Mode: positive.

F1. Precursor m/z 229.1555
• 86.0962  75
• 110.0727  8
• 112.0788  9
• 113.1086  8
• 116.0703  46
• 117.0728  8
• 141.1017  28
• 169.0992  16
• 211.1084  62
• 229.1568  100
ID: Fragments with one fitting formula: 116.0703 C5H10NO2+, 113.1086 C6H13N2+, 86.0962 C5H12N+. Often a marker: 86.0962 (leucine or isoleucine immonium); isomers are possible. No confident formula. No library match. Observed at 0.8 min.

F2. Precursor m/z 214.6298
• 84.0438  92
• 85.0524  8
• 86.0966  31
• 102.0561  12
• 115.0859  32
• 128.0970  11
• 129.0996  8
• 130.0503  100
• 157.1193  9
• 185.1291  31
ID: No confident formula. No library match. Observed at 1.1 min.

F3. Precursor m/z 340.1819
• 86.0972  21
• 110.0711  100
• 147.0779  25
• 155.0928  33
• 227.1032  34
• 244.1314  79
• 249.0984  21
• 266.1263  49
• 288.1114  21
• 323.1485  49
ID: Fragments with one fitting formula: 86.0972 C5H12N+. Often a marker: 86.0972 (leucine or isoleucine immonium); isomers are possible. No confident formula. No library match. Observed at 0.9 min.

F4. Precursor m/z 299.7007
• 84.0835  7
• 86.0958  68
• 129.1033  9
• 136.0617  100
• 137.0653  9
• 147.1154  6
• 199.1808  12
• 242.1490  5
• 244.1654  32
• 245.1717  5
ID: Fragments with one fitting formula: 86.0958 C5H12N+. Often a marker: 86.0958 (leucine or isoleucine immonium); isomers are possible. No confident formula. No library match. Observed at 1.1 min.

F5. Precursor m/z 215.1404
• 86.0951  35 (C5H12N+)
• 126.1246  19
• 141.1017  52 (C7H13N2O+)
• 141.1402  12
• 148.0987  13
• 152.1069  12 (C9H14NO+)
• 169.1359  100
• 197.1296  63 (C10H17N2O2+)
• 198.1320  27
• 215.1394  63 (C10H19N2O3+ (precursor))
ID: Ion C10H19N2O3+, likely [M+H]+ of C10H18N2O3; structure open. This scan alone may not settle the call. Observed at 0.8 min.
Ranked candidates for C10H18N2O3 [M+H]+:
  CC(C)CC1NC(=O)C(C(C)O)NC1=O 19%
  3-butan-2-yl-6-(1-hydroxyethyl)piperazine-2,5-dione, CCC(C)C1NC(=O)C(C(C)O)NC1=O (in silico) 4%
  CC(C)CC1NCN(C(C)C(=O)O)C1=O 3%
  not listed 74%

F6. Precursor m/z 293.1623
• 83.0601  12 (C4H7N2+)
• 95.0597  12 (C5H7N2+)
• 137.1082  12 (C8H13N2+)
• 139.1229  18 (C8H15N2+)
• 219.1616  84
• 221.1769  26 (C12H21N4+)
• 247.1567  64 (C13H19N4O+)
• 265.1677  18 (C13H21N4O2+)
• 275.1521  13 (C14H19N4O2+)
• 293.1623  100 (C14H21N4O3+ (precursor))
ID: Ion formula C14H21N4O3+; adduct and structure open. Observed at 1.0 min.
Ranked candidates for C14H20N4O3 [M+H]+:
  CC(C)CC1NC=CN(C(Cc2cnc[nH]2)C(=O)O)C1=O (in silico) 10%
  not listed 90%

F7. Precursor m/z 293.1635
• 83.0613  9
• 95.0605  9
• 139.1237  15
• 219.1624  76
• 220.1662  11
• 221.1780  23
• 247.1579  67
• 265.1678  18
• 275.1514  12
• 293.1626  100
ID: Ion formula C14H21N4O3+; adduct and structure open. Observed at 0.9 min.

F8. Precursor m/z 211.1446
• 84.0811  64 (C5H10N+)
• 86.0956  41 (C5H12N+)
• 110.0713  6
• 129.1010  32 (C6H13N2O+)
• 130.0852  9 (C6H12NO2+)
• 136.0749  12 (C8H10NO+)
• 141.0998  12
• 154.0731  6
• 183.1487  9 (C10H19N2O+)
• 211.1445  100 (C11H19N2O2+ (precursor))
ID: Tentative composition C11H19N2O2+. Observed at 0.8 min.

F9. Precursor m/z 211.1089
• 84.0800  42 (C5H10N+)
• 86.0965  100 (C5H12N+)
• 113.1078  37 (C6H13N2+)
• 114.0910  25 (C6H12NO+)
• 123.0889  24
• 138.1245  21
• 141.1019  86 (C7H13N2O+)
• 149.1080  24 (C9H13N2+)
• 169.0982  44 (C8H13N2O2+)
• 211.1105  34
ID: Tentative composition C10H15N2O3+. Possibly formed in the source. Observed at 0.8 min.

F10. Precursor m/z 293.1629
• 84.0450  89 (C4H6NO+)
• 84.0812  39 (C5H10N+)
• 110.0711  27 (C5H8N3+)
• 129.1033  86 (C6H13N2O+)
• 215.1417  44
• 219.1604  82 (C12H19N4+)
• 247.1564  88 (C13H19N4O+)
• 260.1499  42
• 275.1497  21 (C14H19N4O2+)
• 293.1597  100 (C14H21N4O3+ (precursor))
ID: Tentative composition C14H21N4O3+. Likely class: Carboxylic acids and derivatives. Observed at 0.8 min.

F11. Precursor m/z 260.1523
• 84.0451  40 (C4H6NO+)
• 84.0805  71 (C5H10N+)
• 86.0965  34 (C5H12N+)
• 129.1030  100 (C6H13N2O+)
• 130.0492  37
• 195.1499  20
• 227.1047  17
• 231.1514  18
• 244.1378  17
• 258.1645  20
ID: Tentative composition C13H18N5O+. This spectrum alone may not be enough to confirm it. Observed at 0.9 min.
Ranked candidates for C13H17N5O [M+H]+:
  1,N6-Hydroxy-epoxyoctenal-adenine, CCCCCC(O)c1cnc2c3[nH]cnc3ncn12 50%
  not listed 50%

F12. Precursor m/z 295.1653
• 83.0595  5 (C4H7N2+)
• 86.0958  100 (C5H12N+)
• 87.0998  8
• 120.0809  7 (C8H10N+)
• 136.0774  6
• 165.0558  5 (C9H9O3+)
• 182.0811  16 (C9H12NO3+)
• 219.1604  14
• 293.1654  14
• 295.1642  9 (C15H23N2O4+ (precursor))
ID: [M+H]+ of C15H22N2O4; probably H-Leu-Tyr-OH, CC(C)CC(N)C(=O)NC(Cc1ccc(O)cc1)C(=O)O or a near isomer. Observed at 1.0 min.
Ranked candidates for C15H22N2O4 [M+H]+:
  H-Leu-Tyr-OH, CC(C)CC(N)C(=O)NC(Cc1ccc(O)cc1)C(=O)O 24%
  Ile-Tyr, CCC(C)C(N)C(=O)NC(Cc1ccc(O)cc1)C(=O)O 8%
  not listed 68%

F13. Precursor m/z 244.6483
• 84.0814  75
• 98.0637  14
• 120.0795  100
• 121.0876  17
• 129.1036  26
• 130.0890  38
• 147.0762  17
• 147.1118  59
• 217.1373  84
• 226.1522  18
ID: No confident formula. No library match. Observed at 1.0 min.

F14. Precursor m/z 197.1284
• 86.0982  13
• 100.0770  12 (C5H10NO+)
• 103.0548  11 (C8H7+)
• 105.0695  44 (C8H9+)
• 120.0789  38 (C8H10N+)
• 121.0837  16
• 147.1127  30 (C6H15N2O2+)
• 154.0722  15
• 169.1312  22
• 197.1296  100 (C10H17N2O2+ (precursor))
ID: Tentative composition C10H17N2O2+. Observed at 1.1 min.

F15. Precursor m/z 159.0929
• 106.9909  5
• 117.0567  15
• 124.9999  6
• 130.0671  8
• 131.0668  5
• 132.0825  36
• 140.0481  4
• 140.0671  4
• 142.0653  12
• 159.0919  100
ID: Ion C10H11N2+, likely [M+H]+ of C10H10N2; structure open. Observed at 0.9 min.

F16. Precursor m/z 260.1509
• 84.0444  61 (C4H6NO+)
• 84.0808  100 (C5H10N+)
• 86.0963  54 (C5H12N+)
• 120.0811  47 (C8H10N+)
• 129.1026  96
• 130.0495  49 (C5H8NO3+)
• 157.1343  33
• 195.1463  34
• 244.1307  18
• 258.1520  22
ID: Tentative composition C12H22NO5+. This spectrum alone may not be enough to confirm it. Observed at 1.0 min.

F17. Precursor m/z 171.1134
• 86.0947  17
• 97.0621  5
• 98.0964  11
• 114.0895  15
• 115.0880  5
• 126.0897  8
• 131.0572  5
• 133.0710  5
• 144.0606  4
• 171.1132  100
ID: Ion C8H15N2O2+, likely [M+H]+ of C8H14N2O2; structure open. Observed at 1.0 min.

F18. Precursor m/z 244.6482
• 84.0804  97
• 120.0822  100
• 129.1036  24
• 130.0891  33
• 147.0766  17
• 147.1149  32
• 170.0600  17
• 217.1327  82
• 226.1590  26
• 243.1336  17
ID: No confident formula. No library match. Observed at 1.0 min.

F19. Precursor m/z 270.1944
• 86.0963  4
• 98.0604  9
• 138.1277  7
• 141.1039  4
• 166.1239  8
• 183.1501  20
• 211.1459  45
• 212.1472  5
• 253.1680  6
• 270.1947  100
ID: Ion C12H24N5O2+, likely [M+H]+ of C12H23N5O2; structure open. Observed at 0.8 min.

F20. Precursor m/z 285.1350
• 82.0526  5
• 86.0947  5 (C5H12N+)
• 110.0711  37 (C5H8N3+)
• 120.0803  16 (C8H10N+)
• 166.0624  6 (C7H8N3O2+)
• 173.1285  4
• 212.1183  12 (C13H14N3+)
• 257.1404  10 (C14H17N4O+)
• 268.1080  5 (C15H14N3O2+)
• 285.1338  100 (C15H17N4O2+ (precursor))
ID: [M+H]+ of C15H16N4O2; a weak lead is CYCLO(-HIS-PHE), O=C1NC(Cc2cnc[nH]2)C(=O)NC1Cc1ccccc1 or something close to it. Likely class: Carboxylic acids and derivatives. Observed at 0.9 min.
Ranked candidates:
  CYCLO(-HIS-PHE), O=C1NC(Cc2cnc[nH]2)C(=O)NC1Cc1ccccc1 as [M+H]+ 68%
  Phe-his, NC(Cc1ccccc1)C(=O)NC(Cc1cnc[nH]1)C(=O)O as [M+H-H2O]+ 9%
  not listed 23%

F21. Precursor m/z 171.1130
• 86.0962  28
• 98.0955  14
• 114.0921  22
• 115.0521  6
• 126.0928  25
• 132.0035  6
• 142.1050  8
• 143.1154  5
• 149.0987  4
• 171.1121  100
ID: Ion formula C8H15N2O2+; adduct and structure open. This scan alone may not settle the call. Observed at 1.1 min.

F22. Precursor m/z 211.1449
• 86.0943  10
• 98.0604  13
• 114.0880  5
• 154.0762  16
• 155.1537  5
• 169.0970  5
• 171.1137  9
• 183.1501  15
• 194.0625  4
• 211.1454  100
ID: Tentative composition C11H19N2O2+. Observed at 1.1 min.

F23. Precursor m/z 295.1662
• 84.0820  5 (C5H10N+)
• 86.0964  100 (C5H12N+)
• 87.0992  5
• 120.0799  6 (C8H10N+)
• 136.0624  17
• 165.0543  4
• 182.0815  12 (C9H12NO3+)
• 219.1621  5
• 247.1579  5
• 295.1671  8
ID: [M+H]+ of C15H22N2O4; probably H-Leu-Tyr-OH, CC(C)CC(N)C(=O)NC(Cc1ccc(O)cc1)C(=O)O or a near isomer. Observed at 1.0 min.
Ranked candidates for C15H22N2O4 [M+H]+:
  H-Leu-Tyr-OH, CC(C)CC(N)C(=O)NC(Cc1ccc(O)cc1)C(=O)O 24%
  Ile-Tyr, CCC(C)C(N)C(=O)NC(Cc1ccc(O)cc1)C(=O)O 13%
  not listed 63%

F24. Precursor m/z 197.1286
• 86.0949  6 (C5H12N+)
• 103.0572  7
• 120.0814  36 (C8H10N+)
• 124.1105  10 (C8H14N+)
• 139.0817  6
• 147.1116  7 (C6H15N2O2+)
• 152.1118  6
• 154.0718  11
• 180.1056  7
• 197.1280  100 (C10H17N2O2+ (precursor))
ID: Tentative composition C10H17N2O2+. Observed at 1.1 min.

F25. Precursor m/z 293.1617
• 86.0963  64 (C5H12N+)
• 136.0835  15
• 182.0843  14
• 219.1617  88
• 221.1755  29 (C12H21N4+)
• 247.1559  58 (C13H19N4O+)
• 248.1589  12
• 265.1664  21 (C13H21N4O2+)
• 275.1524  13 (C14H19N4O2+)
• 293.1611  100 (C14H21N4O3+ (precursor))
ID: Ion formula C14H21N4O3+; adduct and structure open. Observed at 1.0 min.
Ranked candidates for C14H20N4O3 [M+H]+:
  CC(C)CC1NC=CN(C(Cc2cnc[nH]2)C(=O)O)C1=O (in silico) 10%
  not listed 90%

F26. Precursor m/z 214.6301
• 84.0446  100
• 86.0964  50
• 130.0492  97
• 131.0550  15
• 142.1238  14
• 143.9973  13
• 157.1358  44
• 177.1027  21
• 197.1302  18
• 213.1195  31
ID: No confident formula. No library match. Observed at 1.0 min.

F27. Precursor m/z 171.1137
• 75.0558  3 (C2H7N2O+)
• 86.0964  9 (C5H12N+)
• 97.0635  9 (C6H9O+)
• 98.0959  3 (C6H12N+)
• 114.0926  8 (C6H12NO+)
• 115.0547  6
• 126.0915  15 (C7H12NO+)
• 142.0663  4
• 143.1194  9
• 171.1136  100 (C8H15N2O2+ (precursor))
ID: Ion C8H15N2O2+, likely [M+H]+ of C8H14N2O2; structure open. Observed at 1.0 min.

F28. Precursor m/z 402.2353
• 86.0961  45 (C5H12N+)
• 129.1027  20 (C6H13N2O+)
• 133.0609  100 (C4H9N2O3+)
• 157.0970  14 (C7H13N2O2+)
• 171.1135  57 (C8H15N2O2+)
• 225.1610  16 (C12H21N2O2+)
• 232.1290  71 (C9H18N3O4+)
• 270.1816  57 (C13H24N3O3+)
• 289.1512  39
• 402.2356  45 (C17H32N5O6+ (precursor))
ID: Ion C17H32N5O6+, likely [M+H]+ of C17H31N5O6; structure open. Observed at 1.1 min.

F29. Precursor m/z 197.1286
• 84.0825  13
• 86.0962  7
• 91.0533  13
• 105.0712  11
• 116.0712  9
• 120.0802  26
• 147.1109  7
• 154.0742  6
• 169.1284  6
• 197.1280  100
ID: Tentative composition C10H17N2O2+. Observed at 1.1 min.

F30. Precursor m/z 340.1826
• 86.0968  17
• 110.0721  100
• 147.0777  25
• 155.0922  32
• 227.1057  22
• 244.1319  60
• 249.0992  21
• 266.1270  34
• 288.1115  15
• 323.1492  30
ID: Fragments with one fitting formula: 86.0968 C5H12N+. Often a marker: 86.0968 (leucine or isoleucine immonium); isomers are possible. No confident formula. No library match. Observed at 0.9 min.

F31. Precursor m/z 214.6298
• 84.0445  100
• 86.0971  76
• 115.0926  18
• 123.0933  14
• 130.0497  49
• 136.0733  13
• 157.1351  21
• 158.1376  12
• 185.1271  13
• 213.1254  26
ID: No confident formula. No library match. Observed at 1.0 min.

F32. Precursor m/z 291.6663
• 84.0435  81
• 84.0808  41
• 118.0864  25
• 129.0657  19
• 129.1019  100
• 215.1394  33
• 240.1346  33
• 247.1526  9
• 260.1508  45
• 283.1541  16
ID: Fragments with one fitting formula: 84.0808 C5H10N+. Often a marker: 84.0808 (lysine or pipecolate immonium); isomers are possible. No confident formula. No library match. Observed at 0.8 min.

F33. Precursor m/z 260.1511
• 84.0444  59 (C4H6NO+)
• 84.0810  80 (C5H10N+)
• 86.0970  42 (C5H12N+)
• 120.0826  37
• 129.1027  100 (C6H13N2O+)
• 130.0504  52
• 147.0757  17
• 157.1345  32
• 195.1486  25
• 258.1664  24
ID: Tentative composition C13H18N5O+. This spectrum alone may not be enough to confirm it. Observed at 1.0 min.
Ranked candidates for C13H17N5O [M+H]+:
  1,N6-Hydroxy-epoxyoctenal-adenine, CCCCCC(O)c1cnc2c3[nH]cnc3ncn12 50%
  not listed 50%

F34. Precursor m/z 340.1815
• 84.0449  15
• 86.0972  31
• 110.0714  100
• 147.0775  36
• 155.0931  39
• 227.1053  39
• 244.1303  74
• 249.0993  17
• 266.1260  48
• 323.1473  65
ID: Fragments with one fitting formula: 86.0972 C5H12N+, 84.0449 C4H6NO+. Often a marker: 86.0972 (leucine or isoleucine immonium); isomers are possible. No confident formula. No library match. Observed at 0.9 min.

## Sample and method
Organism listed for the study: Escherichia coli
MS platform: maXis 4G
Extract: solid-phase extraction, methanol eluate
Medium: tryptic soy broth
Material: culture supernatant
Data set: AMG Bloom Attack
MassIVE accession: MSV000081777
